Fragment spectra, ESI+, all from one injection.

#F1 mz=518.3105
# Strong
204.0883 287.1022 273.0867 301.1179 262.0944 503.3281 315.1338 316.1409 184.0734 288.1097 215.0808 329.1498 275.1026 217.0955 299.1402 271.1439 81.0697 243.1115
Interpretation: Small ions: 81.0697 C6H9+. Elutes at 632 s.

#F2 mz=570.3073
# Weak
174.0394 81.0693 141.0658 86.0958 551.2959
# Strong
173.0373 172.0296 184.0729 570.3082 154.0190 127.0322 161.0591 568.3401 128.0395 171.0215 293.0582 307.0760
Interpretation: Small ions: 141.0658 C6H9N2O2+, 86.0958 C5H12N+, 81.0693 C6H9+. Elutes at 553 s.

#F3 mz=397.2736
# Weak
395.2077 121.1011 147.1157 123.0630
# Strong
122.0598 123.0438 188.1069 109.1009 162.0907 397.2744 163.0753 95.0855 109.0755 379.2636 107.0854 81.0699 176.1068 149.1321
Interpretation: Ion formula probably C26H37O3+. Elutes at 524 s.

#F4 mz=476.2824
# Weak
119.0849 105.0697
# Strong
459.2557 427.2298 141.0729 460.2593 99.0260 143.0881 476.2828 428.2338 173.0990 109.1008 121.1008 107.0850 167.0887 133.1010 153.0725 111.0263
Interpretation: Losses from the precursor: NH3 to 459.2557. Ranked ion formulas (unconfirmed): C27H42NO4S+ (score 0.81, explains 89%). If C27H42NO4S+: peaks explained: 459.2557 C27H39O4S+, 427.2298 C26H35O3S+, 173.0990 C9H17OS+, 167.0887 C10H15S+, 153.0725 C9H13S+, 143.0881 C8H15S+, 141.0729 C8H13S+, 133.1010 C10H13+, 121.1008 C9H13+, 119.0849 C9H11+, 111.0263 C6H7S+, 109.1008 C8H13+, 107.0850 C8H11+, 105.0697 C8H9+, 99.0260 C5H7S+. Elutes at 489 s.

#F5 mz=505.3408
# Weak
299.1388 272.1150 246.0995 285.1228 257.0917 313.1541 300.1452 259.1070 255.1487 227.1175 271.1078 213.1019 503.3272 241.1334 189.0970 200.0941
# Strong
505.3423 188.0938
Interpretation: Ranked ion formulas (unconfirmed): C32H45N2O3+ (score 0.36, explains 94%). Elutes at 686 s.

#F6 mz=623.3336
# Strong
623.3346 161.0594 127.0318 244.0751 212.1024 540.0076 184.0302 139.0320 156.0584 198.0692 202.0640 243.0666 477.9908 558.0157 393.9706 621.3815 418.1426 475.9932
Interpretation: Not annotated. Elutes at 640 s.

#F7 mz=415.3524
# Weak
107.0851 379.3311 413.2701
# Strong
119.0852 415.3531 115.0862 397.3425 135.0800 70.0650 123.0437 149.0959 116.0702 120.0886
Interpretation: Ion C23H47N2O4+, likely [M+H]+ of C23H46N2O4; structure open. This scan alone may not settle the call. Confidence 0.93. Elutes at 548 s.
Assigned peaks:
- 415.3531 = C23H47N2O4+ precursor
- 397.3425 = C23H45N2O3+ loss of H2O
- 379.3311 = C23H43N2O2+ loss of 2 H2O
- 149.0959 = C10H13O+
- 135.0800 = C9H11O+
- 123.0437 = C7H7O2+
- 119.0852 = C9H11+
- 116.0702 = C5H10NO2+
- 115.0862 = C5H11N2O+
- 107.0851 = C8H11+
- 70.0650 = C4H8N+
Ranked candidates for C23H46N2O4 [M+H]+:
- 0.18 3-hydroxyoctadecanoyl ornithine, CCCCCCCCCCCCCCCC(O)CC(=O)NC(CCCN)C(=O)O
- 0.82 not listed

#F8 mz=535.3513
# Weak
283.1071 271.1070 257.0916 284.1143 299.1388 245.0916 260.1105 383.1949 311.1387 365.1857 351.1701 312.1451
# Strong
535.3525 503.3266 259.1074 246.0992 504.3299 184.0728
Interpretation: Losses from the precursor: CH4O to 503.3266. Ranked ion formulas (unconfirmed): C33H47N2O4+ (score 0.34, explains 83%). Elutes at 681 s.

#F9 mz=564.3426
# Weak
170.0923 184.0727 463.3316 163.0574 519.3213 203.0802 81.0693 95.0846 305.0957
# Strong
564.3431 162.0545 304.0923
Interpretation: Losses from the precursor: CH3NO to 519.3213. Small ions: 95.0846 C7H11+, 81.0693 C6H9+. Ranked ion formulas (unconfirmed): C33H46N3O5+ (score 0.42, explains 93%). Elutes at 613 s.

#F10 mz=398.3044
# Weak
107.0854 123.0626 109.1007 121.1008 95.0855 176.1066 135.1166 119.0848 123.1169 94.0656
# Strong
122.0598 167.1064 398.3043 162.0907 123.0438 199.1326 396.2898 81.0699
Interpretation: Ion C26H40NO2+, likely [M+H]+ of C26H39NO2; structure open. Confidence 0.84. Elutes at 514 s.
Assigned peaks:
- 398.3043 = C26H40NO2+ precursor
- 176.1066 = C11H14NO+
- 167.1064 = C10H15O2+
- 162.0907 = C10H12NO+
- 135.1166 = C10H15+
- 123.1169 = C9H15+
- 123.0438 = C7H7O2+
- 122.0598 = C7H8NO+
- 121.1008 = C9H13+
- 119.0848 = C9H11+
- 109.1007 = C8H13+
- 107.0854 = C8H11+
- 95.0855 = C7H11+
- 94.0656 = C6H8N+
- 81.0699 = C6H9+

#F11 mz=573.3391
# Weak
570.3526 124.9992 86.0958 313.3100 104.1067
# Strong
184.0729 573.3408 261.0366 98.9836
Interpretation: Small ions: 104.1067 C5H14NO+, 86.0958 C5H12N+. Elutes at 625 s.

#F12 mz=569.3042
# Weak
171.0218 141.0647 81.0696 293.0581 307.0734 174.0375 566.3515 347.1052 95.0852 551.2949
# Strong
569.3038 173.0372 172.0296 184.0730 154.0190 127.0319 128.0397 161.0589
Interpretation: Small ions: 95.0852 C7H11+, 81.0696 C6H9+. Ranked ion formulas (unconfirmed): C32H45N2O5S+ (score 0.14, explains 93%). Elutes at 554 s.

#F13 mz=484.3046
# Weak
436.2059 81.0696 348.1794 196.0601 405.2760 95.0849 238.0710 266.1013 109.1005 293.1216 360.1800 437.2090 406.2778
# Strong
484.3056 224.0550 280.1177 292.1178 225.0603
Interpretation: Ion C29H42NO5+, likely [M+H]+ of C29H41NO5; structure open. Confidence 0.84. Elutes at 695 s.
Assigned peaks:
- 484.3056 = C29H42NO5+ precursor
- 405.2760 = C28H37O2+ loss of CH5NO3
- 360.1800 = C20H26NO5+
- 348.1794 = C19H26NO5+
- 292.1178 = C15H18NO5+
- 280.1177 = C14H18NO5+
- 266.1013 = C13H16NO5+
- 238.0710 = C11H12NO5+
- 224.0550 = C10H10NO5+
- 196.0601 = C9H10NO4+
- 109.1005 = C8H13+
- 95.0849 = C7H11+
- 81.0696 = C6H9+

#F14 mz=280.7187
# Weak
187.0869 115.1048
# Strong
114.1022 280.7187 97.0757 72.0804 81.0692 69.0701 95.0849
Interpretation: Small ions: 72.0804 C4H10N+, 69.0701 C5H9+. Elutes at 616 s.

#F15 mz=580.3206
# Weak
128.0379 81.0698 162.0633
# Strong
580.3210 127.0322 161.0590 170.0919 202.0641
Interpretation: Small ions: 170.0919 C7H12N3O2+, 81.0698 C6H9+. Elutes at 536 s.

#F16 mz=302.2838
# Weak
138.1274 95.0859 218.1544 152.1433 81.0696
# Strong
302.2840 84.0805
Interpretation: Ion formula C21H36N+; adduct and structure open. This scan alone may not settle the call. Confidence 0.97. Elutes at 493 s.
Assigned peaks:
- 302.2840 = C21H36N+ precursor
- 152.1433 = C10H18N+
- 138.1274 = C9H16N+
- 95.0859 = C7H11+
- 84.0805 = C5H10N+
- 81.0696 = C6H9+

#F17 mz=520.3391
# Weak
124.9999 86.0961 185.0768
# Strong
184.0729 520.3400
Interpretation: Likely the lipid LPC 18:2 (C26H50NO7P, [M+H]+). Confidence 0.84. Elutes at 553 s.
Assigned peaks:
- 520.3400 = C26H51NO7P+ precursor
- 184.0729 = C5H15NO4P+
- 124.9999 = C2H6O4P+
- 86.0961 = C5H12N+

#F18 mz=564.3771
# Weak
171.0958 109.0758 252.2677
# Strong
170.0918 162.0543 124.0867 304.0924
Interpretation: Small ions: 170.0918 C7H12N3O2+, 124.0867 C6H10N3+, 109.0758 C6H9N2+. Elutes at 543 s.

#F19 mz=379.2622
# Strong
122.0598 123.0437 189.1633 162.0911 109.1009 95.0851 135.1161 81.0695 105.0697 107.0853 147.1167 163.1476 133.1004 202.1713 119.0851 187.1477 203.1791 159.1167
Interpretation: Small ions: 163.1476 C12H19+, 159.1167 C12H15+, 147.1167 C11H15+, 135.1161 C10H15+, 133.1004 C10H13+, 123.0437 C7H7O2+, 122.0598 C7H8NO+, 119.0851 C9H11+, 109.1009 C8H13+, 107.0853 C8H11+, 105.0697 C8H9+, 95.0851 C7H11+, 81.0695 C6H9+. Elutes at 673 s.

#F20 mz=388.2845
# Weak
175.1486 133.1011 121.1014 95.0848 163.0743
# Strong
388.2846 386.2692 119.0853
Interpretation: Ion formula C24H38NO3+; adduct and structure open. Confidence 0.96. Elutes at 447 s.
Assigned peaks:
- 388.2846 = C24H38NO3+ precursor
- 175.1486 = C13H19+
- 163.0743 = C10H11O2+
- 133.1011 = C10H13+
- 121.1014 = C9H13+
- 119.0853 = C9H11+
- 95.0848 = C7H11+

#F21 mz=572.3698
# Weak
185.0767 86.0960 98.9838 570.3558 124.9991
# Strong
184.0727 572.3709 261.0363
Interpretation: Ion formula C30H55NO7P+; adduct and structure open. Class: Glycerophospholipids. This scan alone may not settle the call. Confidence 0.95. Elutes at 627 s.
Assigned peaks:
- 572.3709 = C30H55NO7P+ precursor
- 184.0727 = C5H15NO4P+
- 124.9991 = C2H6O4P+
- 98.9838 = H4O4P+
- 86.0960 = C5H12N+

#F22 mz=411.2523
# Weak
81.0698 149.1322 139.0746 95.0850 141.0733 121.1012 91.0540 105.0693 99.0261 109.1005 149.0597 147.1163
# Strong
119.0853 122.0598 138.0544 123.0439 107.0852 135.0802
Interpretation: Small ions: 149.1322 C11H17+, 138.0544 C7H8NO2+, 135.0802 C9H11O+, 123.0439 C7H7O2+, 122.0598 C7H8NO+, 121.1012 C9H13+, 119.0853 C9H11+, 107.0852 C8H11+, 105.0693 C8H9+, 95.0850 C7H11+, 91.0540 C7H7+, 81.0698 C6H9+. Elutes at 519 s.

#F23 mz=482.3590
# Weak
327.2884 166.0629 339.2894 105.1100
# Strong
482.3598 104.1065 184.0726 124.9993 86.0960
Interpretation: Tentatively the lipid LPC O-16:0 (C24H52NO6P, [M+H]+). Confidence 0.62. Elutes at 609 s.
Assigned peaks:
- 482.3598 = C24H53NO6P+ precursor
- 339.2894 = C21H39O3+
- 327.2884 = C20H39O3+
- 184.0726 = C5H15NO4P+
- 166.0629 = C5H13NO3P+
- 124.9993 = C2H6O4P+
- 104.1065 = C5H14NO+
- 86.0960 = C5H12N+

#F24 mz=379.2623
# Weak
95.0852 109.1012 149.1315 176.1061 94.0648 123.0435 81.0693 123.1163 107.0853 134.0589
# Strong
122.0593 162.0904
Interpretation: Small ions: 149.1315 C11H17+, 123.1163 C9H15+, 123.0435 C7H7O2+, 109.1012 C8H13+, 95.0852 C7H11+, 94.0648 C6H8N+, 81.0693 C6H9+. Elutes at 629 s.

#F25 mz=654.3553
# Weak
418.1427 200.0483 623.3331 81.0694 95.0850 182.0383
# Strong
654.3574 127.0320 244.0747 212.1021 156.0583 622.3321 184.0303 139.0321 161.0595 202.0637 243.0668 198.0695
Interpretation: Small ions: 95.0850 C7H11+, 81.0694 C6H9+. Elutes at 657 s.

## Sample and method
Species: Ircinia (sponge)
Preparation in this study: Freeze-dried sponge tissue extracted in dichloromethane-methanol 1:1, resuspended in methanol; C18 reversed-phase UPLC, Bruker ImpactII Qq-TOF, positive ESI, data-dependent MS/MS.
Material: frozen sponge tissue
Setting: Solomon Islands
Extract: dichloromethane-methanol (1:1)
Method: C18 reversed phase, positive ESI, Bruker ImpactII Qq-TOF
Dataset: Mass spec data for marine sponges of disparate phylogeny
Keywords: Marine sponge, Natural products
